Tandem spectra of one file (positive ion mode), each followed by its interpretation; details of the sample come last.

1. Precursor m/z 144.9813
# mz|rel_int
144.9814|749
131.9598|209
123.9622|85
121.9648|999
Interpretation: Reads as inorganic or metal-containing ion. (p = 0.80). Elutes at 14.5 min.

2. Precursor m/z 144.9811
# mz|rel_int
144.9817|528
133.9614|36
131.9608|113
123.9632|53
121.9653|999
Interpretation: Reads as inorganic or metal-containing ion. (p = 0.80). Elutes at 14.5 min.

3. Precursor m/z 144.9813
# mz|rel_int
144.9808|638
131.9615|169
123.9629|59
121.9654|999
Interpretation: Reads as inorganic or metal-containing ion. (p = 0.80). Elutes at 14.6 min.

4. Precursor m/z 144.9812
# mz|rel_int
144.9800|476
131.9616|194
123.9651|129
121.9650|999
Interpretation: Reads as inorganic or metal-containing ion. (p = 0.80). Elutes at 14.6 min.

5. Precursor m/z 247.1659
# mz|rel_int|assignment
247.1654|338|precursor
181.9561|30|
165.1117|40|C8H13N4+ (loss of C4H6N2)
148.0868|115|C8H10N3+ (loss of C4H9N3)
139.9892|31|
125.0902|40|
124.0863|999|C6H10N3+
98.9646|32|
Interpretation: Best ion formula, uncertain: C12H19N6+. (p = 0.74). Elutes at 14.6 min.

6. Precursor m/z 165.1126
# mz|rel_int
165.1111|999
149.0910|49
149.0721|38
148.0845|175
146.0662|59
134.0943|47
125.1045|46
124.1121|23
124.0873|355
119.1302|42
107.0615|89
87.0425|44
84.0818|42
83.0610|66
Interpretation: Ion formula C8H13N4+; adduct and structure open. A better scan would help confirm this. Elutes at 14.6 min.

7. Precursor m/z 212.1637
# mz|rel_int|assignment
212.1636|972|precursor
170.1893|180|
131.0930|66|
130.0864|999|C6H12NO2+ (loss of C6H10)
97.1004|34|
Interpretation: Ion formula C12H22NO2+; adduct and structure open. A better scan would help confirm this. (p = 0.94). Elutes at 14.6 min.
Candidates for C12H21NO2 [M+H]+, with the chance of each: 1-cyclohexylpiperidine-2-carboxylic acid, O=C(O)C1CCCCN1C1CCCCC1 (19%) | 1-(cyclohexylamino)cyclopentane-1-carboxylic acid, O=C(O)C1(NC2CCCCC2)CCCC1 (16%) | cyclohexyl piperidine-2-carboxylate, O=C(OC1CCCCC1)C1CCCCN1 (4%) | something else (61%)

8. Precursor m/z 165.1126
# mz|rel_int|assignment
165.1131|999|precursor
148.0861|261|C8H10N3+ (loss of NH3)
145.9495|45|
141.9576|28|
127.8278|52|
125.0700|68|
120.0796|36|
119.9725|71|
109.1011|36|
107.0595|42|C6H7N2+ (loss of C2H6N2)
83.0587|117|C4H7N2+ (loss of C4H6N2)
Interpretation: Ion C8H13N4+, likely [M+H]+ of C8H12N4; structure open. (p = 0.79). Elutes at 14.7 min.
Candidates for C8H12N4 [M+H]+, with the chance of each: 2-methyl-3-(5-methyl-1H-pyrazol-3-yl)prop-2-enimidamide, CC(=Cc1cc(C)[nH]n1)C(=N)N (12%) | CC1=CC2NN=CC=C(C)N2N1 (4%) | cyclooctane-1,3,5,7-tetraimine, N=C1CC(=N)CC(=N)CC(=N)C1 (3%) | something else (81%)

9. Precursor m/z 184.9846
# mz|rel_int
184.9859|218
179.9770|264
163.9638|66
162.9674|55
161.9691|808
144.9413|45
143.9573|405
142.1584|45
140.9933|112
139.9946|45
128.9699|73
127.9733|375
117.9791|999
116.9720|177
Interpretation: Reads as inorganic or metal-containing ion. (p = 0.80). Elutes at 14.7 min.

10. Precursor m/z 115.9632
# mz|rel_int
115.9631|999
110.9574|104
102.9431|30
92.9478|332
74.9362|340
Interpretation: Reads as inorganic or metal-containing ion. (p = 0.80). Elutes at 14.7 min.

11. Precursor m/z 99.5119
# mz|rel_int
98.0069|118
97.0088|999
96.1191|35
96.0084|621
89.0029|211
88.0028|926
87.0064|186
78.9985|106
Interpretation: No annotation. Elutes at 14.7 min.

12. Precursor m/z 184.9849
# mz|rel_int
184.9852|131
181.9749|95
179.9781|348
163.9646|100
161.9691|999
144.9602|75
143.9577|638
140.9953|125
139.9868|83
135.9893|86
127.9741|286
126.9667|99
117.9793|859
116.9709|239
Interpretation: Reads as inorganic or metal-containing ion. (p = 0.80). Elutes at 14.7 min.

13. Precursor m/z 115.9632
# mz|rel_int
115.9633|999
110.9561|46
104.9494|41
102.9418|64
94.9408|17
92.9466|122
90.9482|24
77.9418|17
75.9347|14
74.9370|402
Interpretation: Reads as inorganic or metal-containing ion. (p = 0.80). Elutes at 14.7 min.

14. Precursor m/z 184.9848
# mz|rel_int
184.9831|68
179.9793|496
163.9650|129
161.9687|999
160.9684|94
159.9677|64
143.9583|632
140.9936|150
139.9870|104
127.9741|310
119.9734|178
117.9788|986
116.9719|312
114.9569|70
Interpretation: Reads as inorganic or metal-containing ion. (p = 0.80). Elutes at 14.7 min.

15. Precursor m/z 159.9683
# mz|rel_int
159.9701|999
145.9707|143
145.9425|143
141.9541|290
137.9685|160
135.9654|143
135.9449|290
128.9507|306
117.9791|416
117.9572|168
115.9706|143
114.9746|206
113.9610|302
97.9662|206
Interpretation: Best ion formula, uncertain: C4H2NO4S+. A better scan would help confirm this. Some main peaks are unassigned, so the spectrum may be mixed. Elutes at 14.7 min.

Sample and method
Sample origin: Mus musculus
Acquired on: maXis
Run details: health: autism spectrum disorder model
Project: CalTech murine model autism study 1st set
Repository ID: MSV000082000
